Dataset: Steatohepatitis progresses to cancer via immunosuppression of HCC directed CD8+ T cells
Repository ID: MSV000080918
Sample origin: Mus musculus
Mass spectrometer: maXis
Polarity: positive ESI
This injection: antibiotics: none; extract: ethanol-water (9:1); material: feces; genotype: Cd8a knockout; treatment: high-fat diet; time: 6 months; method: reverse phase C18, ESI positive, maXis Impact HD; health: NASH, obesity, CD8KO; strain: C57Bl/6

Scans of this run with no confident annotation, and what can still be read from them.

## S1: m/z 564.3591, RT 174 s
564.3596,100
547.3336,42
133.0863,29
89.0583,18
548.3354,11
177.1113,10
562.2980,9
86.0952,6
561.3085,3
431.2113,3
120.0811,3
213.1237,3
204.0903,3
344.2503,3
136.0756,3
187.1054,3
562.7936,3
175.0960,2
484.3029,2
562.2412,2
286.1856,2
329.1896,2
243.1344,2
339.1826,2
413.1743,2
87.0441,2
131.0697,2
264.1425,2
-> Precursor loses NH3 to 547.3336. Assigned ions: 547.3336 C24H51O13+, 133.0863 C6H13O3+. [M+NH4]+ of C24H50O13, probably dodecaethylene glycol, OCCOCCOCCOCCOCCOCCOCCOCCOCCOCCOCCOCCO. Likely class: Organooxygen compounds.
Structure candidates for C24H50O13 [M+NH4]+, most likely first: dodecaethylene glycol, OCCOCCOCCOCCOCCOCCOCCOCCOCCOCCOCCOCCO 83%; other 17%

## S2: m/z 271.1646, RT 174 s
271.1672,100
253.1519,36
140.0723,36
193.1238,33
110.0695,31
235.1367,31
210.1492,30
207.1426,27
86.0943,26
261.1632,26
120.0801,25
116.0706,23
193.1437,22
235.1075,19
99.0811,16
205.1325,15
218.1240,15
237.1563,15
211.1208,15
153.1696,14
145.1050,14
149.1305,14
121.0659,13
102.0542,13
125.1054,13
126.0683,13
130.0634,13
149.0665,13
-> Precursor loses H2O to 253.1519, C6H10O4 to 125.1054. Ion formula probably C13H23N2O4+. A better scan would help confirm this.

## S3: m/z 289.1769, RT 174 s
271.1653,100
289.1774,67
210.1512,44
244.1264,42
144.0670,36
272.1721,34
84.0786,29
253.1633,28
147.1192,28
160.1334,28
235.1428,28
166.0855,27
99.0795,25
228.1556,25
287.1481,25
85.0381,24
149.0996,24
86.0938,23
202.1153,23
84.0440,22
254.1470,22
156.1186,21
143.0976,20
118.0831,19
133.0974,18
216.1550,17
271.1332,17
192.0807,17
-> Precursor loses H2O to 271.1653, C5H7NO3 to 160.1334. By mass alone: 85.0381 C3H5N2O+.

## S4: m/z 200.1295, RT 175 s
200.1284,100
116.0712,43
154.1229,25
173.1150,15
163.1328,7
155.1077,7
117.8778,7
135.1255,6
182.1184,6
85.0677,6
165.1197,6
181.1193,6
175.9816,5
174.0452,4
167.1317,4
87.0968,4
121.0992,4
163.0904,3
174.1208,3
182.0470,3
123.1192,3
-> Precursor loses H2O to 182.1184, CH3NO to 155.1077, CH2O2 to 154.1229. Peaks explained: 182.1184 C10H16NO2+, 155.1077 C9H15O2+, 154.1229 C9H16NO+, 116.0712 C5H10NO2+. Likely formula C10H17NO3 ([M+H]+, ion C10H18NO3+).

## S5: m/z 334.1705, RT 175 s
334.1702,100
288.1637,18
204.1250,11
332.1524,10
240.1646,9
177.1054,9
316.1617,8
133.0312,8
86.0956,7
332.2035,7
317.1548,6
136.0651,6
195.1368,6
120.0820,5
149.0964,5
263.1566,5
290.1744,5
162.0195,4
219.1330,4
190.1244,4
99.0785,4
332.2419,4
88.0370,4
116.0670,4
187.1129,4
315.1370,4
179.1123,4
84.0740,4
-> Precursor loses H2O to 316.1617, CH2O2 to 288.1637. Ion formula probably C15H28NO5S+. A better scan would help confirm this.

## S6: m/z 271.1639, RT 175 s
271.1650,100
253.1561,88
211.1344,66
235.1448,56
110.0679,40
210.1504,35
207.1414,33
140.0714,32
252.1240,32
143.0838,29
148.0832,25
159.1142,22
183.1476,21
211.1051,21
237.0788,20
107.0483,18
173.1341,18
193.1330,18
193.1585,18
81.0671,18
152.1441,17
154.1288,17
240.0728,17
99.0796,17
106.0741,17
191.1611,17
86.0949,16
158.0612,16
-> Precursor loses 2 H2O to 235.1448. Ion formula probably C13H23N2O4+. A better scan would help confirm this.

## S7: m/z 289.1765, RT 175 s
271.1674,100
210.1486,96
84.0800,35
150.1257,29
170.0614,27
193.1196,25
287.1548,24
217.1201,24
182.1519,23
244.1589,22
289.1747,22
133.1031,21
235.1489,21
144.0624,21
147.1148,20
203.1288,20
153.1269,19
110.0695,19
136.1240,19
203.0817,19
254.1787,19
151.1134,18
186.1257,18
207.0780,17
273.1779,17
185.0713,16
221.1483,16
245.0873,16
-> Precursor loses H2O to 271.1674. By mass alone: 151.1134 C10H15O+, 84.0800 C5H10N+. Possible markers: 84.0800 (lysine or pipecolate immonium).

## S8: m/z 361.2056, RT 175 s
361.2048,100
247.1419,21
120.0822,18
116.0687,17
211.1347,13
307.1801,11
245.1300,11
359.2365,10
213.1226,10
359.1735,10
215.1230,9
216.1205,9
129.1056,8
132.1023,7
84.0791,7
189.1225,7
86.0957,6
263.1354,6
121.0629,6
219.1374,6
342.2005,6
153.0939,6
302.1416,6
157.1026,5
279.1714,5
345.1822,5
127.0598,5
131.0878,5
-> By mass alone: 86.0957 C5H12N+, 84.0791 C5H10N+. Possible markers: 86.0957 (leucine or isoleucine immonium), 84.0791 (lysine or pipecolate immonium).

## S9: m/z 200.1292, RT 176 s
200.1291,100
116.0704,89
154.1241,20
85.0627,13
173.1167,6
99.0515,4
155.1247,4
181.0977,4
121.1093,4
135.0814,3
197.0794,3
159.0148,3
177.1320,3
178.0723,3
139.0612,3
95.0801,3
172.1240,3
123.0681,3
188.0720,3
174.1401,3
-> Precursor loses CH2O2 to 154.1241. Likely formula C10H17NO3 ([M+H]+, ion C10H18NO3+). A better scan would help confirm this.

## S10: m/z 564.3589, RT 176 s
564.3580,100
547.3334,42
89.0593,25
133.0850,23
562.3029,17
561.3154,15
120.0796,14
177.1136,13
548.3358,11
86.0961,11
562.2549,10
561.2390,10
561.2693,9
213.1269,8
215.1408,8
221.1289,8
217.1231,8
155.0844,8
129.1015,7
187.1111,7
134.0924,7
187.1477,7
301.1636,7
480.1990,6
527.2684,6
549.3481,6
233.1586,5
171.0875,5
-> Precursor loses NH3 to 547.3334. Fragments: 547.3334 C24H51O13+, 89.0593 C4H9O2+. Ion formula probably C24H54NO13+.

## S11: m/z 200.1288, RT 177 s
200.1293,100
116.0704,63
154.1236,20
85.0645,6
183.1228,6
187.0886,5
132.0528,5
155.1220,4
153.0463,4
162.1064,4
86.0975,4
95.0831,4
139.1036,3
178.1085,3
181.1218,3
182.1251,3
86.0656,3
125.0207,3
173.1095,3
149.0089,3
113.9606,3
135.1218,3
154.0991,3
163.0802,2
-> Precursor loses CH2O2 to 154.1236. Likely formula C10H17NO3 ([M+H]+, ion C10H18NO3+). A better scan would help confirm this.

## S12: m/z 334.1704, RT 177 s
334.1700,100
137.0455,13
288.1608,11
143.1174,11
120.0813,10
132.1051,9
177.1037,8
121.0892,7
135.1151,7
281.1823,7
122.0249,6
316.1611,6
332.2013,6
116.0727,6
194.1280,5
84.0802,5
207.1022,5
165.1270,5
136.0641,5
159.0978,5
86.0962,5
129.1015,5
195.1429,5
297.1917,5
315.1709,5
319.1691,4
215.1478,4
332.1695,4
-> Precursor loses H2O to 316.1611. Ion formula probably C15H28NO5S+. A better scan would help confirm this.

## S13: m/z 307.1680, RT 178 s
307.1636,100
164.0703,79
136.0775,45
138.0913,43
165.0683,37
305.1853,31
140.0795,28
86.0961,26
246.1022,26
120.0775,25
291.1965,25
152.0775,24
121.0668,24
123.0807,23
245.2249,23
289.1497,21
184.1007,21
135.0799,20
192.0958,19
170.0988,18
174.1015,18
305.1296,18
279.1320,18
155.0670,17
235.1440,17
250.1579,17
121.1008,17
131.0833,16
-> Ion formula probably C16H23N2O4+. A better scan would help confirm this.

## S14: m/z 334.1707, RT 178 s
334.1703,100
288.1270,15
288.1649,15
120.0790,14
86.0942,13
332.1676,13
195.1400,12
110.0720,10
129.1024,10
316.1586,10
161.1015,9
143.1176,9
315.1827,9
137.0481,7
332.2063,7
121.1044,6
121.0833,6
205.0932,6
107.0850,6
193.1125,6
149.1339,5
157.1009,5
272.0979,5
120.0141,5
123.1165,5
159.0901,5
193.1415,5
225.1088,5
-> Precursor loses H2O to 316.1586, CH2O2 to 288.1649, C2H6O to 288.1270. Likely formula C15H27NO5S ([M+H]+, ion C15H28NO5S+). A better scan would help confirm this.
Structure candidates for C15H27NO5S [M+H]+, most likely first: CSCCC(NC(=O)CCCCCCCCC(=O)O)C(=O)O (in silico) 12%; other 88%

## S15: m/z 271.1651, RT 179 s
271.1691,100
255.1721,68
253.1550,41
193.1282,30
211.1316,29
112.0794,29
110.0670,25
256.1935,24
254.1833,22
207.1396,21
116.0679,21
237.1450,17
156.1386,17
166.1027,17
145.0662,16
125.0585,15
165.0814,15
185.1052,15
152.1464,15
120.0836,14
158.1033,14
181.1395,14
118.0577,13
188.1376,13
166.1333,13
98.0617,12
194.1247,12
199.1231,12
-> Precursor loses H2O to 253.1550. By mass alone: 98.0617 C5H8NO+.

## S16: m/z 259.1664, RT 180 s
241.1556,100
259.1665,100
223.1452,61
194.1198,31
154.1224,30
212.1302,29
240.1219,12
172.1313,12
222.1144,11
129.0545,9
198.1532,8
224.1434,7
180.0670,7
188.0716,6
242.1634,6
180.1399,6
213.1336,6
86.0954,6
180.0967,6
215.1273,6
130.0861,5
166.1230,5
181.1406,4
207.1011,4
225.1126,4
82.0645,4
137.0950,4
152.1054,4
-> Precursor loses H2O to 241.1556, 2 H2O to 223.1452. Likely formula C12H22N2O4 ([M+H]+, ion C12H23N2O4+). A better scan would help confirm this.

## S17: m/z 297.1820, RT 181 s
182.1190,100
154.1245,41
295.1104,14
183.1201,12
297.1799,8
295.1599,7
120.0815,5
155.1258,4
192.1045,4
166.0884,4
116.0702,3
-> Likely formula C15H24N2O4 ([M+H]+, ion C15H25N2O4+). A better scan would help confirm this.

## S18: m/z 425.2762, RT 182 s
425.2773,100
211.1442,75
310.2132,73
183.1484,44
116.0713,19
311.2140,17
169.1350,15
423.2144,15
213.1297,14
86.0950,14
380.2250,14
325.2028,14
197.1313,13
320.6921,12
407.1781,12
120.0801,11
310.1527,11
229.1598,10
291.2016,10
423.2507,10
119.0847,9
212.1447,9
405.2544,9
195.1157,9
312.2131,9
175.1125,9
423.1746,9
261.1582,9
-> Fragment formulas: 310.2132 C16H28N3O3+, 211.1442 C11H19N2O2+, 183.1484 C10H19N2O+. Ion formula probably C21H37N4O5+.

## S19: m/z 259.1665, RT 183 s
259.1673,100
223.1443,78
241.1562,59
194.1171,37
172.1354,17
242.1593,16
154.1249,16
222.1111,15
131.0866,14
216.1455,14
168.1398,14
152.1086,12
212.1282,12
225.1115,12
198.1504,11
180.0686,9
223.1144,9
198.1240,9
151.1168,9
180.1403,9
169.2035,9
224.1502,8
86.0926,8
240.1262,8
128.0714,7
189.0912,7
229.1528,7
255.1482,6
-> Precursor loses H2O to 241.1562, 2 H2O to 223.1443. Likely formula C12H22N2O4 ([M+H]+, ion C12H23N2O4+). A better scan would help confirm this.
